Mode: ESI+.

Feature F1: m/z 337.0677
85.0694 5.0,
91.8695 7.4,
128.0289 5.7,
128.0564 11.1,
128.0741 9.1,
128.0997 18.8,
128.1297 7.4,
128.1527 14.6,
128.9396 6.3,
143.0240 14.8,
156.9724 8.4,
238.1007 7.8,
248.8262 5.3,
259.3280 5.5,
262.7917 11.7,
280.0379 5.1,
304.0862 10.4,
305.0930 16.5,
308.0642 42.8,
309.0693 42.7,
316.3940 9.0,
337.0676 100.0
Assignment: Likely O=c1c2ccccc2c2ccc3sc4ccccc4c4ccc1c2c34 (C23H12OS, [M+H]+). RT 10.8 min.

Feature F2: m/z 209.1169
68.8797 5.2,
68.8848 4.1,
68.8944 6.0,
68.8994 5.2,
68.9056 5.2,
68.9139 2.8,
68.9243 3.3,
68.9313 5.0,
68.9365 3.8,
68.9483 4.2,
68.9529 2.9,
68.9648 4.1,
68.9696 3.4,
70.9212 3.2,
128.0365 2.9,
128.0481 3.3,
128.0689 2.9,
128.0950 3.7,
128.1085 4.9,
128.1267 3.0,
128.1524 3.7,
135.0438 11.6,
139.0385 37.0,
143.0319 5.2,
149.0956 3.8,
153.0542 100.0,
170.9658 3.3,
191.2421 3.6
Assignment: Best ion formula, uncertain: C12H17O3+. This spectrum alone may not be enough to confirm it. RT 8.6 min.
Fragment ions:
153.0542 C8H9O3+ (loss of C4H8)
139.0385 C7H7O3+ (loss of C5H10)
135.0438 C8H7O2+ (loss of C4H10O)

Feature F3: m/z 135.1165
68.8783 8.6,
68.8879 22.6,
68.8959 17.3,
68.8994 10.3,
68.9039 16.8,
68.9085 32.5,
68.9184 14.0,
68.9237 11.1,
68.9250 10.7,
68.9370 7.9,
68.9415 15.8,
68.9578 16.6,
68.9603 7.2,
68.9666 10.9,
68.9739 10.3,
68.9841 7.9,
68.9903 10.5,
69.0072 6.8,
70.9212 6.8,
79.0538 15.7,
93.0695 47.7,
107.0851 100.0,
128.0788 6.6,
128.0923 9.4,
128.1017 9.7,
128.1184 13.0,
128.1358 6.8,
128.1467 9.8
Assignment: Ion formula C10H15+; adduct and structure open. Much of the strong signal is not assigned to this ion. RT 7.7 min.

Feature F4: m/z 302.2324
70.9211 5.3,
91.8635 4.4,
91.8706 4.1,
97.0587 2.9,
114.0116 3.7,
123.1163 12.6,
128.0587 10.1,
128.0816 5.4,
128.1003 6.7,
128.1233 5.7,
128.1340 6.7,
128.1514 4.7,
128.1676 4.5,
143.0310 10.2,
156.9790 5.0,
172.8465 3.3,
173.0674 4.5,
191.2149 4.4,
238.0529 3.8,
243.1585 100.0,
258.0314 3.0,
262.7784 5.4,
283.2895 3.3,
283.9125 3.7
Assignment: Best ion formula, uncertain: C16H32NO4+. RT 7.7 min.
Fragment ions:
243.1585 C13H23O4+ (loss of C3H9N)
123.1163 C9H15+ (loss of C7H17NO4)

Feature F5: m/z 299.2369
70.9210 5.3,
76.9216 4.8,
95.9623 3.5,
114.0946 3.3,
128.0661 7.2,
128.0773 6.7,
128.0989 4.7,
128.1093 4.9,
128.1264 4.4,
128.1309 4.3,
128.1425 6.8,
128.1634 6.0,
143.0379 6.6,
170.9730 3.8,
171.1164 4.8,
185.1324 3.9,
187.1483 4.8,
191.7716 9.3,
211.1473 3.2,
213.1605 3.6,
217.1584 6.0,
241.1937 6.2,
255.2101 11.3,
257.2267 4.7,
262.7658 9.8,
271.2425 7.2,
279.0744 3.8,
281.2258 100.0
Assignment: Best ion formula, uncertain: C21H31O+. RT 8.9 min.
Fragment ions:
281.2258 C21H29+ (loss of H2O)
257.2267 C19H29+ (loss of C2H2O)
255.2101 C19H27+ (loss of C2H4O)
241.1937 C18H25+ (loss of C3H6O)
217.1584 C15H21O+ (loss of C6H10)
187.1483 C14H19+ (loss of C7H12O)
171.1164 C13H15+ (loss of C8H16O)
Possible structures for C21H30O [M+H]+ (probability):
CC1(C)CCCC2(C)C3CCC(C31)C2C(O)c1ccccc1: 10%
other: 90%

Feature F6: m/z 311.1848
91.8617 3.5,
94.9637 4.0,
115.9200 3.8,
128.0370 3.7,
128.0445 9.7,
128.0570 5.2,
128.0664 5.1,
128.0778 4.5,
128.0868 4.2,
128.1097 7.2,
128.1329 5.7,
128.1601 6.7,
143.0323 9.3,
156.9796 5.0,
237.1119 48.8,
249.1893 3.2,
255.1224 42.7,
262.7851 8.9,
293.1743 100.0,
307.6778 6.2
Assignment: C17H27O5+; most likely C17H26O5 as [M+H]+. No structure assigned. This scan alone may not settle the call. RT 9.7 min.
Fragment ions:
293.1743 C17H25O4+ (loss of H2O)
255.1224 C13H19O5+ (loss of C4H8)
237.1119 C13H17O4+ (loss of C4H10O)

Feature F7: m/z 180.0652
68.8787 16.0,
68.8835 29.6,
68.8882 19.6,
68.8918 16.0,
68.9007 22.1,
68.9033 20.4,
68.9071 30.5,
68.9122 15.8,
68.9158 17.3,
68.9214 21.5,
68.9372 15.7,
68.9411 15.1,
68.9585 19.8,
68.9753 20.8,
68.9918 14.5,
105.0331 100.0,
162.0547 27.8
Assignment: [M+H]+ of C9H9NO3; probably Hippuric acid, O=C(O)CNC(=O)c1ccccc1 or a near isomer. Much of the strong signal is not assigned to this ion. RT 9.2 min.

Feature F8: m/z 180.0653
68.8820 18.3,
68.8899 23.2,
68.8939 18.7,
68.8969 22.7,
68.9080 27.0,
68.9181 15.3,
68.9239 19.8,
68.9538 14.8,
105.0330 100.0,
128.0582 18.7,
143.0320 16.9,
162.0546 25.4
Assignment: C9H10NO3+; most likely C9H9NO3 as [M+H]+. No structure assigned. Much of the strong signal is not assigned to this ion. RT 8.3 min.

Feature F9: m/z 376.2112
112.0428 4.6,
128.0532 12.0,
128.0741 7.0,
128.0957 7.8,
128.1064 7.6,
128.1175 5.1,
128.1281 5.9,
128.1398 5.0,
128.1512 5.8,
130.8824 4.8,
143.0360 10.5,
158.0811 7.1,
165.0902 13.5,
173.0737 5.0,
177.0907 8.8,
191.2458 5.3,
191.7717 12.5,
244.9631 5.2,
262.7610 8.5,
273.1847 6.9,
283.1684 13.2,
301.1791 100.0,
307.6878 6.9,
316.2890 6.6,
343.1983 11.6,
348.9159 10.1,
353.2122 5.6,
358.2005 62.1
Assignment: C21H30NO5+; most likely C21H29NO5 as [M+H]+. No structure assigned. RT 8.5 min.
Fragment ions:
358.2005 C21H28NO4+ (loss of H2O)
301.1791 C19H25O3+ (loss of C2H5NO2)
283.1684 C19H23O2+ (loss of C2H7NO3)
273.1847 C18H25O2+ (loss of C3H5NO3)
177.0907 C11H13O2+ (loss of C10H17NO3)
165.0902 C10H13O2+
158.0811 C7H12NO3+
128.1064 C7H14NO+

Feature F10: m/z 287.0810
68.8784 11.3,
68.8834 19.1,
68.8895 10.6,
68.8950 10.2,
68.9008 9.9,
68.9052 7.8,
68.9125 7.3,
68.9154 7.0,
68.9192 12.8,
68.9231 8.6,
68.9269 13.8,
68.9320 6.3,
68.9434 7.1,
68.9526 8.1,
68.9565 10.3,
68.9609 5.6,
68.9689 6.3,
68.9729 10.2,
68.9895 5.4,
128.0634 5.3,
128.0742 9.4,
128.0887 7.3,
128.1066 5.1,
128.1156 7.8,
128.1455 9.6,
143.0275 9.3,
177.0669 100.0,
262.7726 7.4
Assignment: Best ion formula, uncertain: C9H21O6P2+. This scan alone may not settle the call. RT 9.4 min.
Fragment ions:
177.0669 C7H14O3P+ (loss of C2H7O3P)
Possible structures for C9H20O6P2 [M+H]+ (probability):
CCC1(COP(C)(=O)OC)COP(C)(=O)OC1: 24%
other: 76%

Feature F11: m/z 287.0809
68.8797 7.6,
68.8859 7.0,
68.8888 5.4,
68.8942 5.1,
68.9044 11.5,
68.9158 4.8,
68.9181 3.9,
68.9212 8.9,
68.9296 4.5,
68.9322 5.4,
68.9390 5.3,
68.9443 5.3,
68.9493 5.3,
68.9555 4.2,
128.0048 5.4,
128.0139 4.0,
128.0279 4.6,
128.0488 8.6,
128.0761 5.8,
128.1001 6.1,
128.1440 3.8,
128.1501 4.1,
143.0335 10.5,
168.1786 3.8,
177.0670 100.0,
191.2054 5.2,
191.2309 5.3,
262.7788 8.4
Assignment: Best ion formula, uncertain: C9H21O6P2+. RT 11.5 min.
Fragment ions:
177.0670 C7H14O3P+ (loss of C2H7O3P)
Possible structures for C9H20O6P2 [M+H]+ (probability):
CCC1(COP(C)(=O)OC)COP(C)(=O)OC1: 38%
other: 62%

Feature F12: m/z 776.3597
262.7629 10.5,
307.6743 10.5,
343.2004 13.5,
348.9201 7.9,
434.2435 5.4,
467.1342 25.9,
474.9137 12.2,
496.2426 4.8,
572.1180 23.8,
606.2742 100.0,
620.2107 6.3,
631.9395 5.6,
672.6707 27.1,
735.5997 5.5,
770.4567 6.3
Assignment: Likely Cobicistat, CC(C)c1nc(CN(C)C(=O)NC(CCN2CCOCC2)C(=O)NC(CCC(Cc2ccccc2)NC(=O)OCc2cncs2)Cc2ccccc2)cs1 (C40H53N7O5S2, [M+H]+). Class: Carboxylic acids and derivatives. RT 9.0 min.
Possible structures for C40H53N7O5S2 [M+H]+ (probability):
Cobicistat, CC(C)c1nc(CN(C)C(=O)NC(CCN2CCOCC2)C(=O)NC(CCC(Cc2ccccc2)NC(=O)OCc2cncs2)Cc2ccccc2)cs1: 87%
CC(C)c1nc(CN(C)C(=O)NC(CCN2CCC(O)C2)C(=O)NC(CCC(Cc2ccccc2)NC(=O)OCc2cncs2)Cc2ccccc2)cs1: 3%
other: 10%

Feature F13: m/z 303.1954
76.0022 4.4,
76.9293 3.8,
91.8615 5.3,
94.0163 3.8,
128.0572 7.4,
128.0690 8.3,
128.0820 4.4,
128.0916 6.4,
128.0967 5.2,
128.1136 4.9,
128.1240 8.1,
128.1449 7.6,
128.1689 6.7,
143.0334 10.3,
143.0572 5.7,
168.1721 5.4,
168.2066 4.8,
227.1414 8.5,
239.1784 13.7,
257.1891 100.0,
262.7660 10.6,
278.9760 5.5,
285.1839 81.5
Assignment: Best ion formula, uncertain: C19H27O3+. Possibly formed in the source. RT 6.9 min.
Fragment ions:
285.1839 C19H25O2+ (loss of H2O)
257.1891 C18H25O+ (loss of CH2O2)
239.1784 C18H23+ (loss of CH2O2 + H2O)

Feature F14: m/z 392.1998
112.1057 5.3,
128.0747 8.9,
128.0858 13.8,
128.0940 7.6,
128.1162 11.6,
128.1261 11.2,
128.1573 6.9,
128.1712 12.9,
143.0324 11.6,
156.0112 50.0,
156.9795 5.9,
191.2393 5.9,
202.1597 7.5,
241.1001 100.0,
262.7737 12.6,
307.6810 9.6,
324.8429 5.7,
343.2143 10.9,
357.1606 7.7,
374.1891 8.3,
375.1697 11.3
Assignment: C20H30N3O3S+; most likely C20H29N3O3S as [M+H]+. No structure assigned. RT 9.3 min.
Fragment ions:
374.1891 C20H28N3O2S+ (loss of H2O)
241.1001 C11H17N2O2S+ (loss of C9H13NO)
156.0112 C6H6NO2S+
Possible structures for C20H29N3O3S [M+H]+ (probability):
CC(C)CN(CC(O)C(N)Cc1ccccc1)S(=O)(=O)c1ccc(N)cc1: 38%
CC(C)CN(CCC(N)Cc1ccc(O)cc1)S(=O)(=O)c1ccc(N)cc1 (in silico): 7%
other: 55%

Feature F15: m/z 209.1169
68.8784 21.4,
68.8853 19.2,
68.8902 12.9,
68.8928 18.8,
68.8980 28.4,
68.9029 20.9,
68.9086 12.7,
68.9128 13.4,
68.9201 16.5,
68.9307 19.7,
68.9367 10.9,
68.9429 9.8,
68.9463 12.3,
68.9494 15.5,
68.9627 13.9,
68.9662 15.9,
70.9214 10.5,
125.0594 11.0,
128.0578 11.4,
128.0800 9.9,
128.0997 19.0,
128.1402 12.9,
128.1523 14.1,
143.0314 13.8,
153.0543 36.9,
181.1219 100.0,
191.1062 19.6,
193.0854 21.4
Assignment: Ion formula C12H17O3+; adduct and structure open. This scan alone may not settle the call. Much of the strong signal is not assigned to this ion. RT 9.7 min.

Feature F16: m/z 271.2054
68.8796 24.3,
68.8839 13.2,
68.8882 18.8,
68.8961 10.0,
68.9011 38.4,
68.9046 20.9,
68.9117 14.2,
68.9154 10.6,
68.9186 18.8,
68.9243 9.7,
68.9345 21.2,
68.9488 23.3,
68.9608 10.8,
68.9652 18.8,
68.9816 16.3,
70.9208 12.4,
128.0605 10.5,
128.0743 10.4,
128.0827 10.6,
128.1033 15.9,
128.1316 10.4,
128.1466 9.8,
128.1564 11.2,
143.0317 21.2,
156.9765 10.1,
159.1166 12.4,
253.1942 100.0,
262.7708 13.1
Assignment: C19H27O+; most likely C19H26O as [M+H]+. No structure assigned. Much of the strong signal is not assigned to this ion. RT 7.4 min.

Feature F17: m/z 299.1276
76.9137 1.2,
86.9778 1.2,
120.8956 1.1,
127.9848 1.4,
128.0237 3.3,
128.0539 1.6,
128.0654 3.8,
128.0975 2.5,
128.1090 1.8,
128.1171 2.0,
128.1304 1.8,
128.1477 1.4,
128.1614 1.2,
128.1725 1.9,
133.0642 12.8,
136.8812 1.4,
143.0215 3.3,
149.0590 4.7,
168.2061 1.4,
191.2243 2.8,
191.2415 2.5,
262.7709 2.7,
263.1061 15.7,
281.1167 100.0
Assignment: Ion formula C18H19O4+; adduct and structure open. This scan alone may not settle the call. RT 6.8 min.
Fragment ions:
281.1167 C18H17O3+ (loss of H2O)
263.1061 C18H15O2+ (loss of 2 H2O)
149.0590 C9H9O2+ (loss of C9H10O2)
133.0642 C9H9O+ (loss of C9H10O3)

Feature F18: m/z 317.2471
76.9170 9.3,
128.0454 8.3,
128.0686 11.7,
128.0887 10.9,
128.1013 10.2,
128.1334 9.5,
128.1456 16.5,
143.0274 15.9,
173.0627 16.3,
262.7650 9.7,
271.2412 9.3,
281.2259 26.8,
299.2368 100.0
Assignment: C21H33O2+; most likely C21H32O2 as [M+H]+. No structure assigned. RT 8.9 min.
Fragment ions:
299.2368 C21H31O+ (loss of H2O)
281.2259 C21H29+ (loss of 2 H2O)
271.2412 C20H31+ (loss of CH2O2)
Possible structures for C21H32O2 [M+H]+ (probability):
5beta-pregnan-3,20-dione, CC(=O)C1CCC2C3CCC4CC(=O)CCC4(C)C3CCC12C: 39%
pregnenolone, CC(=O)C1CCC2C3CC=C4CC(O)CCC4(C)C3CCC12C: 19%
other: 42%

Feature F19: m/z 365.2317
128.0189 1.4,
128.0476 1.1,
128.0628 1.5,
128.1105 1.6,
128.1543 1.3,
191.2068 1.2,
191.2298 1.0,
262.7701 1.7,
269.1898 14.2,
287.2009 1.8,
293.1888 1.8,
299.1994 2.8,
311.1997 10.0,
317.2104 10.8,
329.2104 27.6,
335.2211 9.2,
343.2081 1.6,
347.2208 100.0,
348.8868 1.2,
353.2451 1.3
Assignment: [M+H]+ of C21H32O5; probably Tetrahydrocortisone, CC12CCC(O)CC1CCC1C2C(=O)CC2(C)C1CCC2(O)C(=O)CO or a near isomer. Class: Steroids and steroid derivatives. RT 7.0 min.
Fragment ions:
347.2208 C21H31O4+ (loss of H2O)
335.2211 C20H31O4+ (loss of CH2O)
329.2104 C21H29O3+ (loss of 2 H2O)
317.2104 C20H29O3+ (loss of CH4O2)
311.1997 C21H27O2+ (loss of 3 H2O)
269.1898 C19H25O+ (loss of C2H8O4)
Possible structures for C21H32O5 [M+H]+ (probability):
Tetrahydrocortisone, CC12CCC(O)CC1CCC1C2C(=O)CC2(C)C1CCC2(O)C(=O)CO: 49%
CC(=O)C1(O)C(O)CC2C3CCC4CC(O)CCC4(C)C3C(=O)CC21C: 8%
CC12C(=CC(=O)CC1O)CCC1C2CCC2(C)C1CCC2(O)C(O)CO: 7%
other: 36%

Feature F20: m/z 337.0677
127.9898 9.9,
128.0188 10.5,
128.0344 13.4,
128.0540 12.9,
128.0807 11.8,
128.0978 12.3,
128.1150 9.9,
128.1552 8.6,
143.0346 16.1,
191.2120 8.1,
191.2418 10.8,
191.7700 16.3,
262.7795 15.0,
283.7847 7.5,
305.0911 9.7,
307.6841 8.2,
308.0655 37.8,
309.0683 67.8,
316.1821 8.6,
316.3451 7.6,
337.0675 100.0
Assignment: Best ion formula, uncertain: C23H13OS+. This scan alone may not settle the call. RT 11.6 min.

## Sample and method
Sample origin: Homo sapiens
Mass spectrometer: LTQ Orbitrap
Method: positive ionization, DDA, LTQ Orbitrap
Time: 240 min
Material: urine
Treatment: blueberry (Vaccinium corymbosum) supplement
Dataset: FBMN Bilberry Blueberry Intervention Human Trial Urine
